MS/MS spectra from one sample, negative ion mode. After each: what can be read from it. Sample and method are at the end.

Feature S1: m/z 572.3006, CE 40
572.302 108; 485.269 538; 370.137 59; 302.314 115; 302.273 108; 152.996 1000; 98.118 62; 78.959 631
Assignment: A weak lead: LPS 22:4, C28H48NO9P, [M-H]-. Elutes at 898 s.
Fragment ions: 572.302 precursor; 485.269 C25H42O7P- (C3H5NO2 lost); 152.996 C3H6O5P-; 78.959 O3P-

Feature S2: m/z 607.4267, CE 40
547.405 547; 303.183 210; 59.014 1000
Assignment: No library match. No confident formula. Losses from the precursor: C2H4O2 to 547.405. Elutes at 901 s.

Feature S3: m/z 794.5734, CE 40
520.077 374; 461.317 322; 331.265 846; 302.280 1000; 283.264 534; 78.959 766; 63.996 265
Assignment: Ion formula C45H81NO8P-; adduct and structure open. Class: Glycerophospholipids. Elutes at 901 s.
Fragment ions: 461.317 C27H43NO5-•; 331.265 C22H35O2-; 283.264 C18H35O2-; 78.959 O3P-

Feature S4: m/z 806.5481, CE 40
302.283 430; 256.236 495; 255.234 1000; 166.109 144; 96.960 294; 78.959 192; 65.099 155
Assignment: A weak lead: SHexCer 36:1;O2, C42H81NO11S, [M-H]-. The spectrum may be mixed. Elutes at 901 s.
Fragment ions: 255.234 C16H31O2-; 166.109 C6H16NO4-; 96.960 HO4S-

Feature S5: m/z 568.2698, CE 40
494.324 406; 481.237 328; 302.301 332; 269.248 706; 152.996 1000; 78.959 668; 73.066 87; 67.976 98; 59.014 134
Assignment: A weak lead: LPS 22:6, C28H44NO9P, [M-H]-. The spectrum may be mixed. Elutes at 902 s.
Fragment ions: 481.237 C25H38O7P- (C3H5NO2 lost); 152.996 C3H6O5P-; 78.959 O3P-; 73.066 C4H9O-; 59.014 C2H3O2-

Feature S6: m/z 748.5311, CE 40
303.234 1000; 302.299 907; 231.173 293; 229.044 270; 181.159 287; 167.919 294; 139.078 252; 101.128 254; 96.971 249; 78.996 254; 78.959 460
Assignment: Best ion formula, uncertain: C43H75NO7P-. Elutes at 902 s.
Fragment ions: 303.234 C20H31O2-; 78.959 O3P-

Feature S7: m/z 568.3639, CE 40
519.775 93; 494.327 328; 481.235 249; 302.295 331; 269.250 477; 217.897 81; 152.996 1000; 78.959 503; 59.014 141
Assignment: Best ion formula, uncertain: C27H55NO9P-. The spectrum may be mixed. Elutes at 902 s.
Fragment ions: 494.327 C24H49NO7P- (C3H6O2 lost); 269.250 C17H33O2-; 152.996 C3H6O5P-; 78.959 O3P-; 59.014 C2H3O2-

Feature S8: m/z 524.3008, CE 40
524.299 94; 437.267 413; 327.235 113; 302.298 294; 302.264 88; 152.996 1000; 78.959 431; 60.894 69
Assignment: Probably LPS 18:0, C24H48NO9P, as [M-H]-. Elutes at 904 s.
Fragment ions: 524.299 precursor; 152.996 C3H6O5P-; 78.959 O3P-

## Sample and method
Instrument: Thermo Q Exactive HF hybrid Orbitrap
Run type: pooled QC
Sample: chromatography: Reversed phase; Thermo Hypersil GOLD aQ (100 x 2.1mm,1.9um); material: Brain cortex
Data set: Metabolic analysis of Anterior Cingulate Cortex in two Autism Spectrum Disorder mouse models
